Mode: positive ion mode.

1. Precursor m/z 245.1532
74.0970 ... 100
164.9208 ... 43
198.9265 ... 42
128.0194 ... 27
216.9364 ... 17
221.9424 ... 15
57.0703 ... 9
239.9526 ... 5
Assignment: Small ions: 74.0970 C4H12N+, 57.0703 C4H9+. Elutes at 46 s.

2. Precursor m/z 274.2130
112.1125 ... 100 C7H14N+
100.1125 ... 55 C6H14N+
88.0762 ... 37 C4H10NO+
256.2023 ... 28 C13H26N3O2+ (loss of H2O)
244.2027 ... 24 C12H26N3O2+ (loss of CH2O)
56.0502 ... 20 C3H6N+
220.0232 ... 19
209.1649 ... 13 C12H21N2O+ (loss of CH7NO2)
58.0659 ... 13 C3H8N+
239.1747 ... 13
227.1755 ... 10 C12H23N2O2+ (loss of CH5NO)
98.0967 ... 9 C6H12N+
74.0609 ... 8 C3H8NO+
84.0451 ... 7 C4H6NO+
100.0759 ... 7 C5H10NO+
111.0441 ... 6 C6H7O2+
Assignment: Tentative composition C13H28N3O3+. Another ion of the same compound would help confirm this. Confidence 0.85. Elutes at 53 s.

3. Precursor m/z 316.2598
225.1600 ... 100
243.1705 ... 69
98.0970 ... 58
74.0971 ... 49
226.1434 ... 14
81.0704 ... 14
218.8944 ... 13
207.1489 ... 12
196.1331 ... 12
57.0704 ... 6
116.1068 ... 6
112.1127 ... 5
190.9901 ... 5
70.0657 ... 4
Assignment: Small ions: 112.1127 C7H14N+, 98.0970 C6H12N+, 81.0704 C6H9+, 74.0971 C4H12N+, 57.0704 C4H9+. Ranked ion formulas (unconfirmed): C16H34N3O3+ (score 0.34, explains 54%). Elutes at 63 s.

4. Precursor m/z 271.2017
227.2119 ... 100 C13H27N2O+ (loss of CO2)
100.1125 ... 52 C6H14N+
159.1493 ... 43 C8H19N2O+
142.1227 ... 24 C8H16NO+
72.0450 ... 12 C3H6NO+
83.0861 ... 6 C6H11+
69.0706 ... 5 C5H9+
168.1748 ... 5 C11H22N+
60.0451 ... 5 C2H6NO+
137.0599 ... 3
55.0549 ... 3
253.0834 ... 2
126.0548 ... 2
154.0867 ... 2
225.0917 ... 2
Assignment: Ion C14H27N2O3+, likely [M+H]+ of C14H26N2O3; structure open. Likely class: Carboxylic acids and derivatives. Confidence 0.86. Elutes at 112 s.

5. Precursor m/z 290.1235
138.0550 ... 100 C7H8NO2+
126.0551 ... 26 C6H8NO2+
144.0655 ... 23 C6H10NO3+
84.0451 ... 13 C4H6NO+
96.0450 ... 11 C5H6NO+
168.0659 ... 10 C8H10NO3+
74.0970 ... 8 C4H12N+
230.1189 ... 8
272.1656 ... 6
186.0758 ... 6 C8H12NO4+
216.1038 ... 6
202.0856 ... 6
244.1357 ... 6
198.1683 ... 6
272.1333 ... 6
61.0774 ... 5
244.0990 ... 5
244.0632 ... 5
Assignment: Ion C12H20NO7+, likely [M+H]+ of C12H19NO7; structure open. Confidence 0.76. Elutes at 118 s.
Structure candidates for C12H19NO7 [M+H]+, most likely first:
- CC(=O)N(C(=O)C1CC1)C1C(O)OC(CO)C(O)C1O (in silico): 0.11
- C=C(C)C(=O)N(C(C)=O)C1C(O)OC(CO)C(O)C1O (in silico): 0.03
- other: 0.86

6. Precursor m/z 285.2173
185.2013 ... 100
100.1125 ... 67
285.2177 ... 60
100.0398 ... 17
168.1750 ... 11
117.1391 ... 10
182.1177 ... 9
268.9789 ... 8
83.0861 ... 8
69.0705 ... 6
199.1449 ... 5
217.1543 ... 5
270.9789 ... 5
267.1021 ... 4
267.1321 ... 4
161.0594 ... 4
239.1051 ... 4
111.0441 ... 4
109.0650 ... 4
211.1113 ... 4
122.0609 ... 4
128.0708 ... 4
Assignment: Ranked ion formulas (unconfirmed): C15H29N2O3+ (score 0.76, explains 72%). Top candidate: [M+H]+ of C15H28N2O3. Under C15H29N2O3+: peaks explained: 199.1449 C10H19N2O2+, 185.2013 C11H25N2+, 182.1177 C10H16NO2+, 168.1750 C11H22N+, 117.1391 C6H17N2+, 100.1125 C6H14N+, 100.0398 C4H6NO2+, 83.0861 C6H11+, 69.0705 C5H9+. Elutes at 122 s.

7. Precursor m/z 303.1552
182.0814 ... 100 C9H12NO3+
114.0916 ... 55 C6H12NO+
115.0952 ... 34
128.0710 ... 34 C6H10NO2+
242.1583 ... 30
110.0602 ... 23 C6H8NO+
200.0910 ... 21
111.0444 ... 17 C6H7O2+
129.0735 ... 14
164.0707 ... 13 C9H10NO2+
285.1573 ... 12
74.0969 ... 11 C4H12N+
157.1011 ... 11 C12H13+
225.1310 ... 11
136.0760 ... 10 C8H10NO+
185.0958 ... 10
257.0834 ... 9
187.1116 ... 8
214.1075 ... 8 C10H16NO4+ (loss of C3H7NO2)
211.1133 ... 8
241.1548 ... 8 C12H21N2O3+ (loss of CH2O3)
100.0762 ... 8 C5H10NO+
Assignment: Tentative composition C13H23N2O6+. Confidence 0.60. Elutes at 127 s.

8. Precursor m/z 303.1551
185.1288 ... 100 C9H17N2O2+
100.1126 ... 88 C6H14N+
143.1181 ... 74 C7H15N2O+
217.1547 ... 51 C10H21N2O3+ (loss of C3H2O3)
126.0917 ... 35 C7H12NO+
142.1227 ... 34 C8H16NO+
159.1492 ... 33 C8H19N2O+
243.1346 ... 22 C11H19N2O4+ (loss of C2H4O2)
83.0861 ... 21 C6H11+
227.1392 ... 21 C11H19N2O3+ (loss of C2H4O3)
211.1090 ... 21 C10H15N2O3+ (loss of C3H8O3)
200.1273 ... 16
117.1392 ... 15 C6H17N2+
55.0551 ... 14 C4H7+
168.1021 ... 14 C9H14NO2+
72.0451 ... 14 C3H6NO+
229.1203 ... 13
201.0908 ... 11
229.0870 ... 10
169.0998 ... 10
220.2036 ... 9
118.0502 ... 9 C4H8NO3+
Assignment: Tentative composition C13H23N2O6+. The call may need more than this one scan. Confidence 0.69. Elutes at 171 s.

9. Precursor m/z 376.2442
74.0971 ... 100 C4H12N+
218.8432 ... 11
185.1294 ... 10 C9H17N2O2+
330.1376 ... 10
218.8183 ... 10
227.1395 ... 9 C11H19N2O3+
358.1324 ... 9
303.3408 ... 8
224.0658 ... 6
340.1260 ... 6
69.0340 ... 4 C4H5O+
217.1559 ... 4 C10H21N2O3+
139.9388 ... 4
Assignment: Tentative composition C17H34N3O6+. Another ion of the same compound would help confirm this. Confidence 0.89. Elutes at 172 s.

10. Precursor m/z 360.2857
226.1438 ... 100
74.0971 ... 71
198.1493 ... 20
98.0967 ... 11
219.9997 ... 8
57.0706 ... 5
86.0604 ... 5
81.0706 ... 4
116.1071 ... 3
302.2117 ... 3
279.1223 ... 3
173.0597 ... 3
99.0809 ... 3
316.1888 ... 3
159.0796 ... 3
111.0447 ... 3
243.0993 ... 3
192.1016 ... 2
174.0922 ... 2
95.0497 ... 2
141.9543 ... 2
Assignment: Small ions: 98.0967 C6H12N+, 86.0604 C4H8NO+, 74.0971 C4H12N+. Ranked ion formulas (unconfirmed): C18H38N3O4+ (score 0.10, explains 55%). Elutes at 172 s.

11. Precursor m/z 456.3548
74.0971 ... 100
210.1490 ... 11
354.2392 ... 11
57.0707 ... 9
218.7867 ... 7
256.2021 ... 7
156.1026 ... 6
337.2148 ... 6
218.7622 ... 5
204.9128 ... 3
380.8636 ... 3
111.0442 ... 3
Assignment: Small ions: 156.1026 C8H14NO2+, 74.0971 C4H12N+. Elutes at 179 s.

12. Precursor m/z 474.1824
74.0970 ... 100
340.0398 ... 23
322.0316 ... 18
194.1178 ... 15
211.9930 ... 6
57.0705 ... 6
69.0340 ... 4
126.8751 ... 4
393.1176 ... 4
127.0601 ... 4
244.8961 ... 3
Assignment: Small ions: 74.0970 C4H12N+, 57.0705 C4H9+. Elutes at 204 s.

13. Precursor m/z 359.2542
114.0918 ... 100 C6H12NO+
86.0971 ... 83 C5H12N+
214.1440 ... 70 C11H20NO3+
196.1339 ... 59 C11H18NO2+
69.0705 ... 42 C5H9+
96.0812 ... 42 C6H10N+
224.1278 ... 41
256.1548 ... 37 C13H22NO4+
74.0971 ... 36 C4H12N+
129.0912 ... 34 C7H13O2+
206.1187 ... 30
168.1383 ... 25 C10H18NO+
313.1443 ... 24
111.0446 ... 22 C6H7O2+
186.1491 ... 21 C10H20NO2+
228.1597 ... 20 C12H22NO3+
359.2509 ... 20 C18H35N2O5+ precursor
211.1119 ... 19
295.1332 ... 18
267.1384 ... 18
253.1221 ... 17
225.1281 ... 16
Assignment: Ion C18H35N2O5+, likely [M+H]+ of C18H34N2O5; structure open. Confidence 0.90. Elutes at 259 s.

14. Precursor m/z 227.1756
100.1125 ... 100 C6H14N+
227.1761 ... 18 C12H23N2O2+ precursor
209.1650 ... 14 C12H21N2O+ (loss of H2O)
83.0862 ... 6 C6H11+
55.0550 ... 6 C4H7+
85.0289 ... 4 C4H5O2+
199.1118 ... 2
Assignment: Tentatively 1,8-diazacyclotetradecane-2,7-dione, O=C1CCCCC(=O)NCCCCCCN1 (C12H22N2O2, [M+H]+). Confidence 0.62. Elutes at 322 s.
Structure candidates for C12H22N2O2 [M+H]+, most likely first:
- 1,8-diazacyclotetradecane-2,7-dione, O=C1CCCCC(=O)NCCCCCCN1: 0.62
- other: 0.38

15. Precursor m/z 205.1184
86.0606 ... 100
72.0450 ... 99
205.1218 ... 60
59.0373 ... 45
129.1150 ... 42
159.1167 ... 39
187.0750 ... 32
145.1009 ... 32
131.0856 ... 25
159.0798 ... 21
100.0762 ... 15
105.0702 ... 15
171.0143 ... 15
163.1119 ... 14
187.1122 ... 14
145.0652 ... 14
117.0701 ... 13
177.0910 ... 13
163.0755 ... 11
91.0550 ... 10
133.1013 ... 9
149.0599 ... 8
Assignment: Small ions: 100.0762 C5H10NO+, 86.0606 C4H8NO+, 72.0450 C3H6NO+. Elutes at 348 s.

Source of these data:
Source given for the study: environmental samples
Acquired on: Q Exactive HF
Preparation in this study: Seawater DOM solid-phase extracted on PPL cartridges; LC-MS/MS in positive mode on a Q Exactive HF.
This injection: extract: PPL solid-phase extraction; setting: incubation experiment E2; method: LC-MS/MS positive mode, Q Exactive HF; material: seawater dissolved organic matter
Data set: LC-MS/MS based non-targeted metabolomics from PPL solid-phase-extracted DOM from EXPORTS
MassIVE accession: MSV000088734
